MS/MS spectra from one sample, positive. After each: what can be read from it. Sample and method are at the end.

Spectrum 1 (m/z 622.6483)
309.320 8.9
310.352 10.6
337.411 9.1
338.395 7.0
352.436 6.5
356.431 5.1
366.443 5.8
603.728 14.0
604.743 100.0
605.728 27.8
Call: Composition C41H84NO2+; not identified further. A better scan would help confirm this. Retention time: 64.6 min.

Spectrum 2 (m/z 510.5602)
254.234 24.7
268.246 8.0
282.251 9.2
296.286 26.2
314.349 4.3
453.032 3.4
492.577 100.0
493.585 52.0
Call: Composition C34H72NO+; not identified further. A better scan would help confirm this. Retention time: 64.7 min.

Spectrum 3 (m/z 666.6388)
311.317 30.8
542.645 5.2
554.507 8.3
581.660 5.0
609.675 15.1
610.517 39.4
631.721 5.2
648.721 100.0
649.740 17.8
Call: Best ion formula, uncertain: C42H84NO4+. Some main peaks are unassigned, so the spectrum may be mixed. Retention time: 64.8 min.

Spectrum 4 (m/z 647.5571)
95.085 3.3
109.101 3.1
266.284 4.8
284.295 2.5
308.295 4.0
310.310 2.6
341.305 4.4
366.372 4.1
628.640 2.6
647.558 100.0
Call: C39H76NaO5+; most likely C39H76O5 as [M+Na]+. No structure assigned. Retention time: 65.1 min.

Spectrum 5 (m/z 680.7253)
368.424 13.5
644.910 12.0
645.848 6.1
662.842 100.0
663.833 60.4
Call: Likely inorganic or metal-containing ion. Retention time: 66.9 min.

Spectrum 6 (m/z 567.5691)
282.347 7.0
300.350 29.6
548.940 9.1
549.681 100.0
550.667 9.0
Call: Best ion formula, uncertain: C37H75O3+. This ion alone may not settle the call. Some main peaks are unassigned, so the spectrum may be mixed. Retention time: 68.1 min.

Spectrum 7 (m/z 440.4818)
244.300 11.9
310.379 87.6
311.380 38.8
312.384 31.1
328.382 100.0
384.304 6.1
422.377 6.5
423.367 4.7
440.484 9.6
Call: Composition C29H62NO+; not identified further. A better scan would help confirm this. Some main peaks are unassigned, so the spectrum may be mixed. Retention time: 68.7 min.

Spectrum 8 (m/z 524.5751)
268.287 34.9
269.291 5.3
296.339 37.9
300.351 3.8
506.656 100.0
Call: Best ion formula, uncertain: C35H74NO+. A better scan would help confirm this. Retention time: 68.7 min.

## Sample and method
Species: Homo sapiens
MS platform: LTQ Orbitrap Velos
Material: Calu-3 2B4 cells
Treatment: MERS-CoV delta4b mutant infection
Method: lipidomics, positive mode
Time: 18 hours
Data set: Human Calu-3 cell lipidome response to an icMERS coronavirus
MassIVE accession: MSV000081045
